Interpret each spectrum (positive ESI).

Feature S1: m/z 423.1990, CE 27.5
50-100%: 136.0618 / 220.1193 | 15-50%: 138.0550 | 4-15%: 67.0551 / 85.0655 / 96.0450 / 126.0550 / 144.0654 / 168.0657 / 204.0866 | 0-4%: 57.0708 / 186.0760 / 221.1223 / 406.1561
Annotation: Neutral losses: C8H13NO5 to 220.1193. Low-mass fragments fit 144.0654 C6H10NO3+, 138.0550 C7H8NO2+, 136.0618 C5H6N5+. Commonly read as 136.0618 (protonated adenine), though other structures fit. Candidate ion formulas, none certain: C18H27N6O6+ 0.19. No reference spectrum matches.

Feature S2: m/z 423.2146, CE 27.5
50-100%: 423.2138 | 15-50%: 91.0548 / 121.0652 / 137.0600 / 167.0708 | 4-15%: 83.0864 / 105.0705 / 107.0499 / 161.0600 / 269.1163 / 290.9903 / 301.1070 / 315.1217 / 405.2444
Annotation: Tentative composition C24H32NaO5+.
Peak assignments: 83.0864 C6H11+ | 91.0548 C7H7+ | 105.0705 C8H9+ | 107.0499 C7H7O+ | 121.0652 C8H9O+ | 137.0600 C8H9O2+ | 161.0600 C10H9O2+ | 167.0708 C9H11O3+ | 301.1070 C17H17O5+ | 315.1217 C18H19O5+ | 423.2138 C24H32NaO5+ (precursor)

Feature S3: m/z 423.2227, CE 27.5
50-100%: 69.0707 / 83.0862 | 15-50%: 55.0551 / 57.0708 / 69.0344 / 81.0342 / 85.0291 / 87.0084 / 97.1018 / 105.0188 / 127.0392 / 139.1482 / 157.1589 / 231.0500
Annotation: C19H35O10+; most likely C19H34O10 as [M+H]+. No structure assigned. Likely class: Fatty Acyls.
Peak assignments: 55.0551 C4H7+ | 57.0708 C4H9+ | 69.0344 C4H5O+ | 69.0707 C5H9+ | 81.0342 C5H5O+ | 83.0862 C6H11+ | 85.0291 C4H5O2+ | 87.0084 C3H3O3+ | 97.1018 C7H13+ | 105.0188 C3H5O4+ | 127.0392 C6H7O3+ | 139.1482 C10H19+ | 157.1589 C10H21O+ | 231.0500 C9H11O7+

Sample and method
Organism listed for the study: Stemona japonica
Mass spectrometer: Q Exactive
Study: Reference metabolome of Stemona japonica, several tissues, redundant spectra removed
